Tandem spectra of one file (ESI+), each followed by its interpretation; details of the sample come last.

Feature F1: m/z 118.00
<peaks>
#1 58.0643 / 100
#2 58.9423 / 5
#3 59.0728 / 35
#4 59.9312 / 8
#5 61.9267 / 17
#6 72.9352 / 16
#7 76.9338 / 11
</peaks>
Likely inorganic or metal-containing ion. This scan alone may not settle the call. (p = 0.78). tR 1001 s.

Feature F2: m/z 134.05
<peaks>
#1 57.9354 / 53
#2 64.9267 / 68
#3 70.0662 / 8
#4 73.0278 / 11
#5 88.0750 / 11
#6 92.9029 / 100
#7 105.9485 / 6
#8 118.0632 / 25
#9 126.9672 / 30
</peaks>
Likely inorganic or metal-containing ion. This scan alone may not settle the call. (p = 0.78). tR 1000 s.

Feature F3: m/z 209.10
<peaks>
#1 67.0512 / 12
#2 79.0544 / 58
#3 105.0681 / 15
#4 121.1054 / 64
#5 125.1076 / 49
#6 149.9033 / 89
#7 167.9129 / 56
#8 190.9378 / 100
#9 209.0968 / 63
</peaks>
Likely inorganic or metal-containing ion. This scan alone may not settle the call. (p = 0.78). tR 1002 s.

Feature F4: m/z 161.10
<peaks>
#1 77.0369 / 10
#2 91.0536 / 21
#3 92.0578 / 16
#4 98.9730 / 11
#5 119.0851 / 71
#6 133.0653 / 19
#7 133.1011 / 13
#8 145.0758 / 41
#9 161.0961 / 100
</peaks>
Unassigned. tR 1001 s.

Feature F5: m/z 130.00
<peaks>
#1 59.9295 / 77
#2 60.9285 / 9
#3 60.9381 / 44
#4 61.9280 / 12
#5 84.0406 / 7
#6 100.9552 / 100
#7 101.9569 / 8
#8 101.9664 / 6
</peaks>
Likely inorganic or metal-containing ion. (p = 0.80). tR 999 s.

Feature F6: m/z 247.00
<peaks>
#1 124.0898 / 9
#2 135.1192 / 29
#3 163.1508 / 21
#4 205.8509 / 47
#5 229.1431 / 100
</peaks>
Likely inorganic or metal-containing ion. This scan alone may not settle the call. (p = 0.78). tR 999 s.

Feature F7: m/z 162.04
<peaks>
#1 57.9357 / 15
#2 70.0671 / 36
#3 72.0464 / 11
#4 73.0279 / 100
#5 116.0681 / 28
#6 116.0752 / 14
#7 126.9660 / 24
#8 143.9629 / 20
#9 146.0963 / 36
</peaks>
By mass alone: 73.0279 C3H5O2+. tR 1000 s.

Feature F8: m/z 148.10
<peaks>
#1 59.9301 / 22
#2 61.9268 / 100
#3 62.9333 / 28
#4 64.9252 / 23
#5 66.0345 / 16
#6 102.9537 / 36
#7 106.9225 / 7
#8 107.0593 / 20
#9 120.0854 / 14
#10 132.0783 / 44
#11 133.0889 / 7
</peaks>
Likely inorganic or metal-containing ion. This scan alone may not settle the call. (p = 0.78). tR 1001 s.

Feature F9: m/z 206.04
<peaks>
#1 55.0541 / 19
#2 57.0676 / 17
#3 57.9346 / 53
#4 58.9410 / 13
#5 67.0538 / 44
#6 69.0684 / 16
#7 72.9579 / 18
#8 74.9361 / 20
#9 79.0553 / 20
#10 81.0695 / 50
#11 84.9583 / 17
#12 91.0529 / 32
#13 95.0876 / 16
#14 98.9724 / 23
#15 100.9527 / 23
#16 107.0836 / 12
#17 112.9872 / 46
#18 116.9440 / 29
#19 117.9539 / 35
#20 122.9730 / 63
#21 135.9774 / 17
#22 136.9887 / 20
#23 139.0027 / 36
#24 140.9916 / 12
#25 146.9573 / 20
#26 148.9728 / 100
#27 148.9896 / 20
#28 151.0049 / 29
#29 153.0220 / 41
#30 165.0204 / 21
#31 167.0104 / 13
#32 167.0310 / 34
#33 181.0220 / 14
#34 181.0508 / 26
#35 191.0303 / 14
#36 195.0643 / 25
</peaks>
By mass alone: 67.0538 C5H7+. tR 1000 s.

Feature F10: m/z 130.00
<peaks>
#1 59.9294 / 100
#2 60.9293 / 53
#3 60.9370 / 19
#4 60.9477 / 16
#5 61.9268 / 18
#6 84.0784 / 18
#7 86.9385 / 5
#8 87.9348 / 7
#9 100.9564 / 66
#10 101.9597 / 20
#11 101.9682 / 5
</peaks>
Likely inorganic or metal-containing ion. (p = 0.80). tR 1002 s.

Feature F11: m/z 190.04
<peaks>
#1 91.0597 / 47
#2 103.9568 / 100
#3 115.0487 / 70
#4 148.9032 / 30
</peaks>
Likely inorganic or metal-containing ion. This scan alone may not settle the call. (p = 0.78). tR 1000 s.

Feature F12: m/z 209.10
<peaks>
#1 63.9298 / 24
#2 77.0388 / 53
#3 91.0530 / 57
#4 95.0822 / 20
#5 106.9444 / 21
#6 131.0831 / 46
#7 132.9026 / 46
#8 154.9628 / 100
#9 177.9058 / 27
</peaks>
Likely inorganic or metal-containing ion. This scan alone may not settle the call. (p = 0.78). tR 999 s.

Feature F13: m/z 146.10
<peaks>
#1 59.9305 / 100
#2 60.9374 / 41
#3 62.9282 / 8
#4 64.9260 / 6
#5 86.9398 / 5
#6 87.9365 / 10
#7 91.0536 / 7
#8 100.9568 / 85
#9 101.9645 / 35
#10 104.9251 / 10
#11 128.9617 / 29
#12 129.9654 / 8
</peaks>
Likely inorganic or metal-containing ion. (p = 0.80). tR 1001 s.

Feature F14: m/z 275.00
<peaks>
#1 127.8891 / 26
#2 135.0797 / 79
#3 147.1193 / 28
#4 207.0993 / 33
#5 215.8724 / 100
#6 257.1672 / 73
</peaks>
Likely inorganic or metal-containing ion. This scan alone may not settle the call. (p = 0.78). tR 1000 s.

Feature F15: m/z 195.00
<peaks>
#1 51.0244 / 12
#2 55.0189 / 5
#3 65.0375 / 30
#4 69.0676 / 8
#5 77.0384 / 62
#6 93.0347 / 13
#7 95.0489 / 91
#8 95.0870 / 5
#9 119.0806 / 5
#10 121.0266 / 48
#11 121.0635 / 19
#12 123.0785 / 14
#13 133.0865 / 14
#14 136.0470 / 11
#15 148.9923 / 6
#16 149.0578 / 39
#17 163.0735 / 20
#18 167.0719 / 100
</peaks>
Not annotated. tR 999 s.

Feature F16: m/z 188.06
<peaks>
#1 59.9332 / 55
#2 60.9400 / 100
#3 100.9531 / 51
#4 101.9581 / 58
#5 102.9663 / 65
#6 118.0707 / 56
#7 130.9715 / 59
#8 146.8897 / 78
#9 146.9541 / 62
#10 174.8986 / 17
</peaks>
Likely inorganic or metal-containing ion. This scan alone may not settle the call. (p = 0.78). tR 1000 s.

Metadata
Organism or sample type: Mus musculus
Instrument: ABI Sciex 5600 TripleTOF
Preparation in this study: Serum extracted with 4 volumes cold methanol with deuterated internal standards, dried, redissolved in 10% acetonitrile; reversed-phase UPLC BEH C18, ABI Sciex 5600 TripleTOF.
Sample metadata: genotype: Ahr heterozygous (Ahr+/-); material: serum; treatment: none (chow diet); chromatography: Reversed phase; ACQUITY UPLC BEH C18 (100 x 2.1mm,1.7um)
Dataset: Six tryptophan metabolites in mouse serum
